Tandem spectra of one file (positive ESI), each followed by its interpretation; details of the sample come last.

{"spectrum_id": "F1", "precursor_mz": 571.1427, "mass_to_charge": [178.0776,243.0469,245.0630,278.2202,287.0375,289.0530,323.2552,367.1357,485.3102,509.3067,527.1490,527.3184,553.2999,571.1500], "rel_int": [7,6,16,5,25,100,8,20,8,6,5,53,15,33], "label": ["","C8H12NaO7+","C8H14NaO7+","","C9H12NaO9+","C9H14NaO9+","","","","","","","",""]}
Interpretation: Best ion formula, uncertain: C26H28NaO13+. Confidence 0.83. Retention 6.4 min.

{"spectrum_id": "F2", "charge_state": "1+", "precursor_mz": 525.2698, "mass_to_charge": [85.0291,113.0965,121.1014,123.1169,133.1014,137.0963,139.1120,151.1118,175.1484,201.1636,203.1429,217.1593,259.2058,277.2163], "rel_int": [4,6,14,5,16,11,5,8,14,5,7,4,38,100], "label": ["C4H5O2+","C7H13O+","C9H13+","C9H15+","C10H13+","C9H13O+","C9H15O+","C10H15O+","C13H19+","C15H21+","C14H19O+","C15H21O+","C18H27O+","C18H29O2+"]}
Interpretation: Best ion formula, uncertain: C27H41O10+. Another ion of the same compound would help confirm this. Confidence 0.65. Retention 6.4 min.

{"spectrum_id": "F3", "precursor_mz": 507.2211, "mass_to_charge": [121.1015,127.0390,133.1013,185.0575,185.1320,241.1948,259.2069,277.2150,287.0375,289.0536,334.9095,463.2325,489.2524,507.2199], "rel_int": [2,3,3,3,3,19,5,3,4,12,2,14,2,100], "label": ["C9H13+","C6H7O3+","C10H13+","C10H10NaO2+","C14H17+","C18H25+","C18H27O+","C16H30NaO2+","C9H12NaO9+","C9H14NaO9+","","C23H36NaO8+ (loss of CO2)","","C24H36NaO10+ (precursor)"]}
Interpretation: Ion C24H36NaO10+, likely [M+Na]+ of C24H36O10; structure open. Class: Prenol lipids. This scan alone may not settle the call. Confidence 0.91. Retention 6.4 min.

{"spectrum_id": "F4", "charge_state": "1+", "precursor_mz": 485.1670, "mass_to_charge": [81.0341,95.0497,97.0289,105.0185,109.0288,123.0806,127.0392,145.0493,151.1119,159.0287,179.1068,231.0506,235.1331,485.1650], "rel_int": [16,17,20,19,82,16,100,17,27,17,46,19,46,60], "label": ["C5H5O+","C6H7O+","C5H5O2+","C3H5O4+","C6H5O2+","C8H11O+","C6H7O3+","C6H9O4+","C10H15O+","C6H7O5+","C11H15O2+","C9H11O7+","C14H19O3+","C22H29O12+ (precursor)"]}
Interpretation: Ion C22H29O12+, likely [M+H]+ of C22H28O12; structure open. This scan alone may not settle the call. Confidence 0.71. Retention 6.5 min.

{"spectrum_id": "F5", "charge_state": "1+", "precursor_mz": 484.2187, "mass_to_charge": [82.9314,97.0289,109.0288,123.0443,127.0392,141.0547,145.0499,159.0653,213.0765,267.0851,285.0965,312.2606,334.9646,335.0017], "rel_int": [5,19,9,20,20,76,9,100,8,5,8,13,13,9], "label": ["","C5H5O2+","C6H5O2+","C7H7O2+","C6H7O3+","C7H9O3+","C6H9O4+","C7H11O4+","C10H13O5+","","C13H17O7+","","",""]}
Interpretation: Best ion formula, uncertain: C23H34NO10+. Confidence 0.69. Retention 6.5 min.

{"spectrum_id": "F6", "charge_state": "1+", "precursor_mz": 564.3389, "mass_to_charge": [81.0706,85.0289,95.0858,109.1015,127.0395,135.1169,137.0958,149.1325,167.1433,185.1537,245.2262,263.2372,281.2475,299.2583], "rel_int": [4,5,8,6,4,9,5,16,17,11,25,31,100,27], "label": ["C6H9+","C4H5O2+","C7H11+","C8H13+","C6H7O3+","C10H15+","C9H13O+","C11H17+","C11H19O+","C11H21O2+","C18H29+","C18H31O+","C18H33O2+","C18H35O3+"]}
Interpretation: Ion C27H50NO11+, likely [M+NH4]+ of C27H46O11; structure open. Confidence 0.88. Retention 6.7 min.

{"spectrum_id": "F7", "charge_state": "1+", "precursor_mz": 627.3380, "mass_to_charge": [165.1274,187.1328,191.1067,271.8371,289.0544,335.0400,361.2346,361.2731,379.2437,541.3355,565.3344,583.3464,609.3235,627.3356], "rel_int": [3,7,12,4,4,8,4,6,13,10,4,56,4,100], "label": ["C11H17O+","C10H19O3+","C12H15O2+","","","","C20H34NaO4+","","","C27H50NaO9+ (loss of C3H2O3)","C29H50NaO9+ (loss of CH2O3)","C29H52NaO10+ (loss of CO2)","C30H50NaO11+ (loss of H2O)","C30H52NaO12+ (precursor)"]}
Interpretation: Ion C30H52NaO12+, likely [M+Na]+ of C30H52O12; structure open. This scan alone may not settle the call. Confidence 0.86. Retention 6.8 min.

{"spectrum_id": "F8", "charge_state": "1+", "precursor_mz": 546.4009, "mass_to_charge": [57.0706,71.0861,85.1018,89.0603,121.0650,133.0860,165.0908,177.1126,209.1168,247.2065,291.2310,335.2567,403.2315,529.3734], "rel_int": [12,25,19,100,17,87,28,27,12,31,48,9,24,25], "label": ["C4H9+","C5H11+","C6H13+","","C8H9O+","","C10H13O2+","","C12H17O3+","C17H27O+","C19H31O2+","","C20H35O8+","C29H53O8+ (loss of NH3)"]}
Interpretation: [M+NH4]+ of C29H52O8; a weak lead is CCCCCCCCCc1ccc(OCCOCCOCCOCCOCCOCCOCCO)cc1 or something close to it. Class: Benzene and substituted derivatives. Confidence 0.52. Retention 7.3 min.
Candidates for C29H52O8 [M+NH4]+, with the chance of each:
  0.21 CCCCCCCCCc1ccc(OCCOCCOCCOCCOCCOCCOCCO)cc1
  0.18 CCCCCCC(C)(C)c1ccc(OCCOCCOCCOCCOCCOCCOCCO)cc1
  0.61 something else

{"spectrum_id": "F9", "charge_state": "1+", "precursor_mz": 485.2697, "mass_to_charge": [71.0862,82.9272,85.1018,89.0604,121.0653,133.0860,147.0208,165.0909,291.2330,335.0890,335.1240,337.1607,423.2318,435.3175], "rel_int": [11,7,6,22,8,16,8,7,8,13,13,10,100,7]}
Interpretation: Low-mass fragments fit 133.0860 C6H13O3+, 121.0653 C8H9O+, 89.0604 C4H9O2+, 85.1018 C6H13+, 71.0862 C5H11+. Often a marker: 133.0860 (polyethylene glycol unit), 89.0604 (polyethylene glycol unit); isomers are possible. Retention 7.3 min.

{"spectrum_id": "F10", "charge_state": "1+", "precursor_mz": 502.3745, "mass_to_charge": [57.0708,71.0862,85.1017,89.0603,121.0651,133.0861,165.0910,177.1126,209.1171,247.2051,291.2317,315.1803,359.2061,485.3477], "rel_int": [11,32,28,100,39,94,48,31,21,24,52,11,70,43], "label": ["C4H9+","C5H11+","C6H13+","","C8H9O+","","C10H13O2+","","C12H17O3+","C17H27O+","","C16H27O6+","C18H31O7+","C27H49O7+ (loss of NH3)"]}
Interpretation: [M+NH4]+ of C27H48O7; a weak lead is CCCCCCCCCc1ccc(OCCOCCOCCOCCOCCOCCO)cc1 or something close to it. Confidence 0.51. Retention 7.4 min.
Candidates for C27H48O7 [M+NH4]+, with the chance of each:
  0.21 CCCCCCC(C)(C)c1ccc(OCCOCCOCCOCCOCCOCCO)cc1
  0.14 CCCCCCCCCc1ccc(OCCOCCOCCOCCOCCOCCO)cc1
  0.65 something else

{"spectrum_id": "F11", "charge_state": "1+", "precursor_mz": 691.4015, "mass_to_charge": [64.0450,81.0702,160.0029,184.0735,210.9397,413.1789,463.9913,501.2666,519.2930,691.4025], "rel_int": [2,2,2,3,2,11,3,3,21,100], "label": ["","C6H9+","","C9H12O4+•","","","","C23H42NaO10+","C27H44NaO8+","C36H60NaO11+ (precursor)"]}
Interpretation: Best ion formula, uncertain: C36H60NaO11+. This scan alone may not settle the call. Confidence 0.71. Retention 7.5 min.

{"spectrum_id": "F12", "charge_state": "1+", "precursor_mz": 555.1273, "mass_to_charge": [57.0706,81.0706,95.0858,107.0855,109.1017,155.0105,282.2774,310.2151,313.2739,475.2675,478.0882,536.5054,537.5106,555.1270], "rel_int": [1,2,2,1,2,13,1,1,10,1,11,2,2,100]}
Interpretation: Best ion formula, uncertain: C31H23O10+. This scan alone may not settle the call. Retention 7.5 min.

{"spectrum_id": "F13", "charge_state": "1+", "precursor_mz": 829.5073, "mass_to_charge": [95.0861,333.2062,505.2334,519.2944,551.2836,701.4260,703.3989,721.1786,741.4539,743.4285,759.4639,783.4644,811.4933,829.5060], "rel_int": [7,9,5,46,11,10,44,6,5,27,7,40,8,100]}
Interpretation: Precursor loses C2H6O to 783.4644. Low-mass fragments fit 95.0861 C7H11+. Retention 7.6 min.

{"spectrum_id": "F14", "charge_state": "1+", "precursor_mz": 570.5101, "mass_to_charge": [60.0452,81.0706,95.0862,119.0857,121.1015,133.1015,245.2264,262.2529,263.2374,272.2585,280.2636,298.2741,534.4890,552.4991], "rel_int": [65,13,13,14,10,12,9,53,14,13,59,29,28,100], "label": ["C2H6NO+","C6H9+","C7H11+","C9H11+","C9H13+","C10H13+","C18H29+","C18H32N+","C18H31O+","C16H34NO2+","C18H34NO+","C18H36NO2+","C34H64NO3+ (loss of 2 H2O)","C34H66NO4+ (loss of H2O)"]}
Interpretation: Ion C34H68NO5+, likely [M+H]+ of C34H67NO5; structure open. Confidence 0.99. Retention 7.6 min.

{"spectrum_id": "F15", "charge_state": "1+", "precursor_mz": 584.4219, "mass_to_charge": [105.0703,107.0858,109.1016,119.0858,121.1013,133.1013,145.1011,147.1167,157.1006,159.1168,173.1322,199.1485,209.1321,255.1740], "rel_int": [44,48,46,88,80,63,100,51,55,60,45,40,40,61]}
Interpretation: Low-mass fragments fit 173.1322 C13H17+, 159.1168 C12H15+, 157.1006 C12H13+, 147.1167 C11H15+, 145.1011 C11H13+, 133.1013 C10H13+, 121.1013 C9H13+, 119.0858 C9H11+, 109.1016 C8H13+, 107.0858 C8H11+, 105.0703 C8H9+. Retention 7.6 min.

{"spectrum_id": "F16", "charge_state": "1+", "precursor_mz": 619.3986, "mass_to_charge": [123.1170,147.0441,165.0546,175.1483,177.1638,189.1637,201.1638,203.1795,247.1693,261.1850,391.3360,409.3462,411.3256,437.3416], "rel_int": [16,100,78,18,31,35,28,59,18,33,18,21,17,72], "label": ["C9H15+","C9H7O2+","C9H9O3+","C13H19+","C13H21+","C14H21+","C15H21+","C15H23+","C16H23O2+","C17H25O2+","C29H43+","C29H45O+","C28H43O2+","C30H45O2+"]}
Interpretation: [M+H]+ of C39H54O6; a weak lead is 3-O-cis-Coumaroylmaslinic acid, CC1(C)CCC2(C(=O)O)CCC3(C)C(=CCC4C5(C)CC(O)C(OC(=O)C=Cc6ccc(O)cc6)C(C)(C)C5CCC43C)C2C1 or something close to it. Class: Prenol lipids. Confidence 0.52. Retention 7.6 min.
Candidates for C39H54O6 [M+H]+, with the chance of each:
  0.17 3-O-cis-Coumaroylmaslinic acid, CC1(C)CCC2(C(=O)O)CCC3(C)C(=CCC4C5(C)CC(O)C(OC(=O)C=Cc6ccc(O)cc6)C(C)(C)C5CCC43C)C2C1
  0.09 CC1CCC2(C(=O)O)CCC3(C)C(=CCC4C5(C)CC(O)C(OC(=O)C=Cc6ccc(O)cc6)C(C)(C)C5CCC43C)C2C1C
  0.74 something else

{"spectrum_id": "F17", "charge_state": "1+", "precursor_mz": 649.4492, "mass_to_charge": [59.0499,131.1069,177.0883,193.1197,207.0989,223.1301,253.1406,269.1718,299.1827,369.2238], "rel_int": [5,6,100,38,55,100,62,8,9,6], "label": ["C3H7O+","C7H15O2+","","","","","","C13H26NaO4+","C14H28NaO5+",""]}
Interpretation: Ion C32H66NaO11+, likely [M+Na]+ of C32H66O11; structure open. Another ion of the same compound would help confirm this. Confidence 0.76. Retention 7.6 min.

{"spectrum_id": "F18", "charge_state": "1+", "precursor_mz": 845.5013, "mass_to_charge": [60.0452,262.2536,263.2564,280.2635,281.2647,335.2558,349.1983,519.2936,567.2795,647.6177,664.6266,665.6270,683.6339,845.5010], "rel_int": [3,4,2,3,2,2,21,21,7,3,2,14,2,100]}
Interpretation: Low-mass fragments fit 60.0452 C2H6NO+. Retention 7.7 min.

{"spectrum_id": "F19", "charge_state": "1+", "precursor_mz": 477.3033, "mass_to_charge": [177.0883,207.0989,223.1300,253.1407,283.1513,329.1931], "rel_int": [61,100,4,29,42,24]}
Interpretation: Unassigned. Retention 7.8 min.

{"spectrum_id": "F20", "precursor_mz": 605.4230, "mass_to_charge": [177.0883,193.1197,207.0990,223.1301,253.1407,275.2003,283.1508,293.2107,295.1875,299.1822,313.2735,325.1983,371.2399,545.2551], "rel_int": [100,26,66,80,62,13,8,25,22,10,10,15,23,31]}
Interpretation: Candidate ion formulas, none certain: C30H62NaO10+ 0.09. Retention 7.8 min.

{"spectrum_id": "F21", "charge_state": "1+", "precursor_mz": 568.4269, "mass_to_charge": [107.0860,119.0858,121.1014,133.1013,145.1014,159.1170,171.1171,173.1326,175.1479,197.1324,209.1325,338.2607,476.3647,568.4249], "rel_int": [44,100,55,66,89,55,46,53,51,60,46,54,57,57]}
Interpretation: Low-mass fragments fit 173.1326 C13H17+, 171.1171 C13H15+, 159.1170 C12H15+, 145.1014 C11H13+, 133.1013 C10H13+, 121.1014 C9H13+, 119.0858 C9H11+, 107.0860 C8H11+. Candidate ion formulas, none certain: C36H59NO2P+ 0.10. Retention 7.8 min.

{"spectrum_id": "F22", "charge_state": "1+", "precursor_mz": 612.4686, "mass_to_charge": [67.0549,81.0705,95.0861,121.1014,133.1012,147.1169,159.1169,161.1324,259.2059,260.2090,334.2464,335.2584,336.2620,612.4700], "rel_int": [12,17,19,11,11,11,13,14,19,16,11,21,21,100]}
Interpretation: Composition C39H63O5+; not identified further. What was isolated is the M+1 isotope of that ion. Confidence 0.95. Retention 7.9 min.

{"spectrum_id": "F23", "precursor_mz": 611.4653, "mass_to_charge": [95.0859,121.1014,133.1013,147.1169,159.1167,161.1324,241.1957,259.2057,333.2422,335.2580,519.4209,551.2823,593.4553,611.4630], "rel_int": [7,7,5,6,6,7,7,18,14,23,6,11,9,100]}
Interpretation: Precursor loses H2O to 593.4553. Candidate ion formulas, none certain: C39H63O5+ 0.70; C34H63N2O7+ 0.24. If C39H63O5+: fragments: 593.4553 C39H61O4+, 519.4209 C36H55O2+, 335.2580 C21H35O3+, 333.2422 C21H33O3+, 259.2057 C18H27O+, 241.1957 C18H25+, 161.1324 C12H17+, 159.1167 C12H15+, 147.1169 C11H15+, 133.1013 C10H13+, 121.1014 C9H13+, 95.0859 C7H11+. Retention 7.9 min.

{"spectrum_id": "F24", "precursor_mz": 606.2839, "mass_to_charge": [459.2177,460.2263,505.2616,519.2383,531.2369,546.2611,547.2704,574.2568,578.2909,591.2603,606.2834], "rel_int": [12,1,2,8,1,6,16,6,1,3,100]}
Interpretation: Precursor loses CH4O to 574.2568, C2H4O2 to 546.2611. Retention 8.0 min.

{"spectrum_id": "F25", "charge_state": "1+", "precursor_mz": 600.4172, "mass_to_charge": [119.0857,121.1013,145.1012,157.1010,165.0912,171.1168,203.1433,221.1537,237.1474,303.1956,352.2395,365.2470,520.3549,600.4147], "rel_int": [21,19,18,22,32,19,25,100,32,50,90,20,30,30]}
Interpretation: Low-mass fragments fit 171.1168 C13H15+, 157.1010 C12H13+, 145.1012 C11H13+, 121.1013 C9H13+, 119.0857 C9H11+. Retention 8.1 min.

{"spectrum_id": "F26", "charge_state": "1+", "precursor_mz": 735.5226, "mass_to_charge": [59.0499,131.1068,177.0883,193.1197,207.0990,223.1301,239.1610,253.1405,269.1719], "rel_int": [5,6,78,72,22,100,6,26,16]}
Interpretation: Low-mass fragments fit 131.1068 C7H15O2+. Candidate ion formulas, none certain: C37H76NaO12+ 0.49. Retention 8.2 min.

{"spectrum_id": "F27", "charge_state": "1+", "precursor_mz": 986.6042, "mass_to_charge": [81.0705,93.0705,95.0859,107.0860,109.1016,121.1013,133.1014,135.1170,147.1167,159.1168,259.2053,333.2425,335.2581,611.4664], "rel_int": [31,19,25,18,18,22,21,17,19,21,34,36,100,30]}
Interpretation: Low-mass fragments fit 159.1168 C12H15+, 147.1167 C11H15+, 135.1170 C10H15+, 133.1014 C10H13+, 121.1013 C9H13+, 109.1016 C8H13+, 107.0860 C8H11+, 95.0859 C7H11+, 93.0705 C7H9+, 81.0705 C6H9+. Retention 8.2 min.

{"spectrum_id": "F28", "charge_state": "1+", "precursor_mz": 550.3738, "mass_to_charge": [131.1068,135.0805,173.0961,265.1798,309.2061], "rel_int": [5,29,10,100,12], "label": ["C7H15O2+","C9H11O+","C12H13O+","C16H25O3+","C18H29O4+"]}
Interpretation: Tentatively CCCCOCCOCC(O)COc1ccc(C(C)(C)c2ccc(OCC(O)COCCCC)cc2)cc1 (C31H48O7, [M+NH4]+). Class: Benzene and substituted derivatives. Confidence 0.65. Retention 8.4 min.
Candidates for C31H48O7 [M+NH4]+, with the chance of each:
  0.65 CCCCOCCOCC(O)COc1ccc(C(C)(C)c2ccc(OCC(O)COCCCC)cc2)cc1
  0.03 CC(C)COCCOCC(O)COc1ccc(C(C)(C)c2ccc(OCC(O)COCC(C)C)cc2)cc1 (in silico)
  0.32 something else

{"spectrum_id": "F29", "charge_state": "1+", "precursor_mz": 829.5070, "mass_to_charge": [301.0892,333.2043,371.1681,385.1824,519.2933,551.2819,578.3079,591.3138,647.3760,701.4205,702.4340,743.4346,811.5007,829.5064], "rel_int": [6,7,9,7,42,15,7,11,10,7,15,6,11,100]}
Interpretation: Not annotated. Retention 8.4 min.

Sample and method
Species: Cirsium pitcheri
Acquired on: Orbitrap Fusion
Setting: botanical garden, adult live plants
Material: leaf
Data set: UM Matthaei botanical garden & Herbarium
Keywords: Plant peptides
MassIVE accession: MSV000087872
